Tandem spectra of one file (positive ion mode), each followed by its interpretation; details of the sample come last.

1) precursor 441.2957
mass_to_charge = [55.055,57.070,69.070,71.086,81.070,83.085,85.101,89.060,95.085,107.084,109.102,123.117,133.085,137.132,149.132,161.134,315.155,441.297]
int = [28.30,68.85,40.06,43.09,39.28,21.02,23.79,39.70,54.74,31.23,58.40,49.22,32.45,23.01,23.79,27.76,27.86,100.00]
Tentatively Diisononyl phthalate, CC(C)CCCCCCOC(=O)c1ccccc1C(=O)OCCCCCCC(C)C or a related isomer (C26H42O4, [M+Na]+). This ion alone may not settle the call. Estimated probability 0.54. Retention time: 665 s.
Annotated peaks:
  441.297 C26H42NaO4+ (precursor)
  315.155 C17H24NaO4+
  149.132 C11H17+
  137.132 C10H17+
  123.117 C9H15+
  109.102 C8H13+
  95.085 C7H11+
  85.101 C6H13+
  83.085 C6H11+
  81.070 C6H9+
  71.086 C5H11+
  69.070 C5H9+
  57.070 C4H9+
  55.055 C4H7+

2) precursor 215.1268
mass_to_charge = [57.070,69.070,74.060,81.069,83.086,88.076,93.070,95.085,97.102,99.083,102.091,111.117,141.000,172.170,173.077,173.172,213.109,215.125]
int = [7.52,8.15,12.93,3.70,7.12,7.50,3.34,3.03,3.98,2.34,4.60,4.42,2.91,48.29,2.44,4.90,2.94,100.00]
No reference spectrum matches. No formula scored well. Precursor loses C5H8O4 to 83.086, C6H10O4 to 69.070. Small ions: 111.117 C8H15+, 97.102 C7H13+, 93.070 C7H9+, 83.086 C6H11+, 81.069 C6H9+, 69.070 C5H9+, 57.070 C4H9+. Retention time: 668 s.

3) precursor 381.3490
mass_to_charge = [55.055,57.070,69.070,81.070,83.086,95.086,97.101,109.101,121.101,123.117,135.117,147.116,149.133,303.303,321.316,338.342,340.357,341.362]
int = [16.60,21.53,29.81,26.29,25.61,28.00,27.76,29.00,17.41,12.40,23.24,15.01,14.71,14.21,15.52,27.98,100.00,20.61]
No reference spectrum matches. No formula scored well. Precursor loses C6H6 to 303.303. Small ions: 149.133 C11H17+, 135.117 C10H15+, 123.117 C9H15+, 121.101 C9H13+, 109.101 C8H13+, 97.101 C7H13+, 95.086 C7H11+, 83.086 C6H11+, 81.070 C6H9+, 69.070 C5H9+, 57.070 C4H9+, 55.055 C4H7+. Retention time: 669 s.

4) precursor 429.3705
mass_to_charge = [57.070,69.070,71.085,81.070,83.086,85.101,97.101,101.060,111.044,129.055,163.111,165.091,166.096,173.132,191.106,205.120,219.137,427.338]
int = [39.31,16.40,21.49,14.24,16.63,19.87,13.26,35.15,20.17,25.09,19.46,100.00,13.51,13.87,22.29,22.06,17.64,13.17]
Ion formula probably C29H49O2+. Estimated probability 0.84. Retention time: 675 s.
Annotated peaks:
  219.137 C14H19O2+
  191.106 C12H15O2+
  173.132 C13H17+
  165.091 C10H13O2+
  163.111 C11H15O+
  111.044 C6H7O2+
  101.060 C5H9O2+
  97.101 C7H13+
  85.101 C6H13+
  83.086 C6H11+
  81.070 C6H9+
  71.085 C5H11+
  69.070 C5H9+
  57.070 C4H9+
Candidates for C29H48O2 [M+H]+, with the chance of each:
  C=C(C)CCCC(C)CCCC(C)CCCC1(C)CCc2c(C)c(O)c(C)c(C)c2O1: 0.30
  not listed: 0.70

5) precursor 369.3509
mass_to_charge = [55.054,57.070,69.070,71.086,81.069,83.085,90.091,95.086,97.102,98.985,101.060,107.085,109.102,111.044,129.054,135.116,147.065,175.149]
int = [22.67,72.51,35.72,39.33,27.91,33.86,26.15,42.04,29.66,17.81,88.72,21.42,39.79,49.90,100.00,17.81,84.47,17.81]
The ion is C27H45+. Class: Steroids and steroid derivatives. Estimated probability 0.99. Retention time: 678 s.
Annotated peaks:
  175.149 C13H19+
  135.116 C10H15+
  109.102 C8H13+
  107.085 C8H11+
  97.102 C7H13+
  95.086 C7H11+
  83.085 C6H11+
  81.069 C6H9+
  71.086 C5H11+
  69.070 C5H9+
  57.070 C4H9+
  55.054 C4H7+
Candidates, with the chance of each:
  Cholesterol, CC(C)CCCC(C)C1CCC2C3CC=C4CC(O)CCC4(C)C3CCC12C as [M+H-H2O]+: 0.06
  5-beta-cholestan-3-beta,6-beta-diol, CC(C)CCCC(C)C1CCC2C3CC(O)C4CC(O)CCC4(C)C3CCC12C as [M+H-2H2O]+: 0.05
  CC(C)CCCC(C)C1CCC2C3CCC4CC(O)CC(O)C4(C)C3CCC12C as [M+H-2H2O]+: 0.03
  not listed: 0.86

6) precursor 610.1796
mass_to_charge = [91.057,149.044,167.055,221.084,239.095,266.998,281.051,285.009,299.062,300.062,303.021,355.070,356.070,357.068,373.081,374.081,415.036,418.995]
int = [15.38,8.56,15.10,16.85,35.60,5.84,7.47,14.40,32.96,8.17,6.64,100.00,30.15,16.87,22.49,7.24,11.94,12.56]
Reads as siloxane background ion. Estimated probability 0.95. Retention time: 695 s.

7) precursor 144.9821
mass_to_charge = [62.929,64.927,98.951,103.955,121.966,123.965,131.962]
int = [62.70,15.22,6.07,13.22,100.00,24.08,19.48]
Reads as inorganic or metal-containing ion. Estimated probability 0.80. Retention time: 701 s.

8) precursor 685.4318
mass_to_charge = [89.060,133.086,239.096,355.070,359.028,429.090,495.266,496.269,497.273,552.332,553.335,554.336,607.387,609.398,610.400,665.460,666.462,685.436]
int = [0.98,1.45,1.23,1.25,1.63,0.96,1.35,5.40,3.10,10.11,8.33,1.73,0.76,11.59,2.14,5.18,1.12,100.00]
Ion formula probably C42H63NaO4P+. This ion alone may not settle the call. Retention time: 714 s.

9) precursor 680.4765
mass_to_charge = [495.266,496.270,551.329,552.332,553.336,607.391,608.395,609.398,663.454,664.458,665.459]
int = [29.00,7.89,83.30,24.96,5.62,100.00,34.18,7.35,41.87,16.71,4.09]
Likely Tris(2,4-di-tert-butylphenyl)phosphate, CC(C)(C)c1ccc(OP(=O)(Oc2ccc(C(C)(C)C)cc2C(C)(C)C)Oc2ccc(C(C)(C)C)cc2C(C)(C)C)c(C(C)(C)C)c1 (C42H63O4P, [M+NH4]+). Estimated probability 0.80. Retention time: 720 s.
Annotated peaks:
  663.454 C42H64O4P+ loss of NH3
  607.391 C38H56O4P+ loss of C4H11N
  551.329 C34H48O4P+
  495.266 C30H40O4P+
Candidates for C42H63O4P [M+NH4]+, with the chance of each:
  Tris(2,4-di-tert-butylphenyl)phosphate, CC(C)(C)c1ccc(OP(=O)(Oc2ccc(C(C)(C)C)cc2C(C)(C)C)Oc2ccc(C(C)(C)C)cc2C(C)(C)C)c(C(C)(C)C)c1: 0.80
  not listed: 0.20

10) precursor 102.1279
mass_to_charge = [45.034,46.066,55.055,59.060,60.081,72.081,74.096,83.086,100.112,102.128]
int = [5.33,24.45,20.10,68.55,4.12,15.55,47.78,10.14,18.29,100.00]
Likely formula C6H15N ([M+H]+, ion C6H16N+). Class: Organonitrogen compounds. Estimated probability 0.92. Retention time: 745 s.
Annotated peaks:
  102.128 C6H16N+ (precursor)
  74.096 C4H12N+ loss of C2H4
  72.081 C4H10N+ loss of C2H6
  60.081 C3H10N+ loss of C3H6
  55.055 C4H7+ loss of C2H9N
  46.066 C2H8N+ loss of C4H8
Candidates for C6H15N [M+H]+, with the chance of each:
  Triethylamine, CCN(CC)CC: 0.21
  hexylamine, CCCCCCN: 0.18
  not listed: 0.61

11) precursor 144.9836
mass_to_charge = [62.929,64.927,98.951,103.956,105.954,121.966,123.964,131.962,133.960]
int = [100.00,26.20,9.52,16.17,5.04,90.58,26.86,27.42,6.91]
Reads as inorganic or metal-containing ion. Estimated probability 0.80. Retention time: 754 s.

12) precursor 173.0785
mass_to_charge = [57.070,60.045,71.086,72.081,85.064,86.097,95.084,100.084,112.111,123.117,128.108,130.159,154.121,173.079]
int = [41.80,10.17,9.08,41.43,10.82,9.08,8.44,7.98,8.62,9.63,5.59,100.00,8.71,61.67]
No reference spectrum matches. No formula scored well. Small ions: 71.086 C5H11+, 57.070 C4H9+. Retention time: 757 s.

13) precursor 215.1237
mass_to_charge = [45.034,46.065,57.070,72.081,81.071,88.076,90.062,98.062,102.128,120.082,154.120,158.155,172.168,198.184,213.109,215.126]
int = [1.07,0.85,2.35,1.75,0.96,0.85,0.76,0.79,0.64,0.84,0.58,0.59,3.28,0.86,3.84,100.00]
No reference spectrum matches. No formula scored well. Small ions: 102.128 C6H16N+, 72.081 C4H10N+, 57.070 C4H9+, 46.065 C2H8N+. Retention time: 763 s.

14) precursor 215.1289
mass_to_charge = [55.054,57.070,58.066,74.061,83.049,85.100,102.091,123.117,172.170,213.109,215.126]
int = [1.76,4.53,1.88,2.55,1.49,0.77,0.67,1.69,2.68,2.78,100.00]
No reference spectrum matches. No formula scored well. Small ions: 123.117 C9H15+, 85.100 C6H13+, 58.066 C3H8N+, 57.070 C4H9+, 55.054 C4H7+. Retention time: 770 s.

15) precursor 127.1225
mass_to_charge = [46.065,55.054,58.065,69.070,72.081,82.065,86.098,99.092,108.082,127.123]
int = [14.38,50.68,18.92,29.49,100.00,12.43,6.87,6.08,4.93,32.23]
Likely formula C7H14N2 ([M+H]+, ion C7H15N2+). Estimated probability 0.89. Retention time: 776 s.
Annotated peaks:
  127.123 C7H15N2+ (precursor)
  99.092 C5H11N2+ loss of C2H4
  86.098 C5H12N+ loss of C2H3N
  82.065 C5H8N+ loss of C2H7N
  72.081 C4H10N+ loss of C3H5N
  69.070 C5H9+ loss of C2H6N2
  58.065 C3H8N+ loss of C4H7N
  55.054 C4H7+ loss of C3H8N2
  46.065 C2H8N+ loss of C5H7N

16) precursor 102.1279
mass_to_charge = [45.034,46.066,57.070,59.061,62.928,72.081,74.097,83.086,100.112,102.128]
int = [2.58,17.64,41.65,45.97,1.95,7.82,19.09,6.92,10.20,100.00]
The ion is C6H16N+. Class: Organonitrogen compounds. Possibly formed in the source. Estimated probability 0.92. Retention time: 780 s.
Annotated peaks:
  102.128 C6H16N+ (precursor)
  74.097 C4H12N+ loss of C2H4
  72.081 C4H10N+ loss of C2H6
  57.070 C4H9+ loss of C2H7N
  46.066 C2H8N+ loss of C4H8

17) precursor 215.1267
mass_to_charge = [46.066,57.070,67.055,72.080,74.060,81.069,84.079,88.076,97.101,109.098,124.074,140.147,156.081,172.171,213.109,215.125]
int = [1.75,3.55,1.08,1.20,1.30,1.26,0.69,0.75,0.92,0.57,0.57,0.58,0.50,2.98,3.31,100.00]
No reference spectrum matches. No formula scored well. Small ions: 97.101 C7H13+, 72.080 C4H10N+, 67.055 C5H7+, 57.070 C4H9+, 46.066 C2H8N+. Retention time: 790 s.

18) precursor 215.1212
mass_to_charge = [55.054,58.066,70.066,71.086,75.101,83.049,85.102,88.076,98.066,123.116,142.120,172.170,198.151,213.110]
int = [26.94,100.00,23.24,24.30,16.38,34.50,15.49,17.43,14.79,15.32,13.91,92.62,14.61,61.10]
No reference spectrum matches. No formula scored well. Small ions: 88.076 C4H10NO+, 85.102 C6H13+, 71.086 C5H11+, 70.066 C4H8N+, 58.066 C3H8N+, 55.054 C4H7+. Possible markers: 70.066 (proline immonium). Retention time: 794 s.

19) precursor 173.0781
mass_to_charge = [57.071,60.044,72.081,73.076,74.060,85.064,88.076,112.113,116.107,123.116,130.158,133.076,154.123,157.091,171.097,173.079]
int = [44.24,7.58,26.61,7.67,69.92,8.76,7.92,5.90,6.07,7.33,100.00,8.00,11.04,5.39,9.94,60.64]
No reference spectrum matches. No formula scored well. Small ions: 57.071 C4H9+. Retention time: 807 s.

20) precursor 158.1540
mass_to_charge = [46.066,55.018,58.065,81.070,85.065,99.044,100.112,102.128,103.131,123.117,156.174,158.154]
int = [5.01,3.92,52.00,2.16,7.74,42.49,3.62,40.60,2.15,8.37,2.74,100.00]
Ion formula probably C9H20NO+. A better scan would help confirm this. Estimated probability 0.70. Retention time: 809 s.
Annotated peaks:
  158.154 C9H20NO+ (precursor)
  123.117 C9H15+ loss of H2O + NH3
  102.128 C6H16N+ loss of C3H4O
  100.112 C6H14N+ loss of C3H6O
  85.065 C5H9O+ loss of C4H11N
  81.070 C6H9+ loss of C3H11NO
  58.065 C3H8N+
  55.018 C3H3O+
  46.066 C2H8N+
Candidates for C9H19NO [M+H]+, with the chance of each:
  2,2,6,6-Tetramethyl-4-piperidinol, CC1(C)CC(O)CC(C)(C)N1: 0.39
  not listed: 0.61

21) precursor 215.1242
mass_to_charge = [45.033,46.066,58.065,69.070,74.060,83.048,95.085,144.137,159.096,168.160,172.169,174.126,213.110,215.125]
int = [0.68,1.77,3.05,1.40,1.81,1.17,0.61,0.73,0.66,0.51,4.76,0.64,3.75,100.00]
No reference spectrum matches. No formula scored well. Small ions: 46.066 C2H8N+, 45.033 C2H5O+. Retention time: 810 s.

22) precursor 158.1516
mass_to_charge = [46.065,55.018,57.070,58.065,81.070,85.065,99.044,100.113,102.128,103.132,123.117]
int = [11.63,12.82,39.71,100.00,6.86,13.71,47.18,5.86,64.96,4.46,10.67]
[M+H]+ of C9H19NO; best candidate, uncertain: 2,2,6,6-Tetramethyl-4-piperidinol, CC1(C)CC(O)CC(C)(C)N1. Estimated probability 0.53. Retention time: 821 s.
Annotated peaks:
  123.117 C9H15+ loss of H2O + NH3
  102.128 C6H16N+ loss of C3H4O
  100.113 C6H14N+ loss of C3H6O
  85.065 C5H9O+ loss of C4H11N
  81.070 C6H9+ loss of C3H11NO
  58.065 C3H8N+
  57.070 C4H9+
  55.018 C3H3O+
  46.065 C2H8N+
Candidates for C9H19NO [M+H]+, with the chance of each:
  2,2,6,6-Tetramethyl-4-piperidinol, CC1(C)CC(O)CC(C)(C)N1: 0.53
  not listed: 0.47

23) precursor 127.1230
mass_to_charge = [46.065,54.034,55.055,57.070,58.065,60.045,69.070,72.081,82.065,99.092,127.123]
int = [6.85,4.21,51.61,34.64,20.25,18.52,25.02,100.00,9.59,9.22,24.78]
Likely formula C7H14N2 ([M+H]+, ion C7H15N2+). Estimated probability 0.88. Retention time: 836 s.
Annotated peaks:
  127.123 C7H15N2+ (precursor)
  99.092 C5H11N2+ loss of C2H4
  82.065 C5H8N+ loss of C2H7N
  72.081 C4H10N+ loss of C3H5N
  69.070 C5H9+ loss of C2H6N2
  58.065 C3H8N+ loss of C4H7N
  57.070 C4H9+ loss of C3H6N2
  55.055 C4H7+ loss of C3H8N2
  54.034 C3H4N+ loss of C4H11N
  46.065 C2H8N+ loss of C5H7N

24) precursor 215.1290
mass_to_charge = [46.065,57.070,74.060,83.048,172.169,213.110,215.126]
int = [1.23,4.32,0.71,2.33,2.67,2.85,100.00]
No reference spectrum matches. No formula scored well. Small ions: 57.070 C4H9+, 46.065 C2H8N+. Retention time: 843 s.

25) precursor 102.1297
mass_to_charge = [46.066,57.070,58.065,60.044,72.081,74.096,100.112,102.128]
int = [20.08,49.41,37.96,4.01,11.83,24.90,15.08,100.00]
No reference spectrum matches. No formula scored well. Small ions: 100.112 C6H14N+, 74.096 C4H12N+, 72.081 C4H10N+, 58.065 C3H8N+, 57.070 C4H9+, 46.066 C2H8N+. Retention time: 848 s.

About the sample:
Species: Taonia atomaria
Instrument: LCMS-qTOF
Preparation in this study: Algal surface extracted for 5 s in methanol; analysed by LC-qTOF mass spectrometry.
This injection: extract: methanol, 5 s surface dip; material: algal surface extract
Study: Taonia atomaria EMPREINTES project
MassIVE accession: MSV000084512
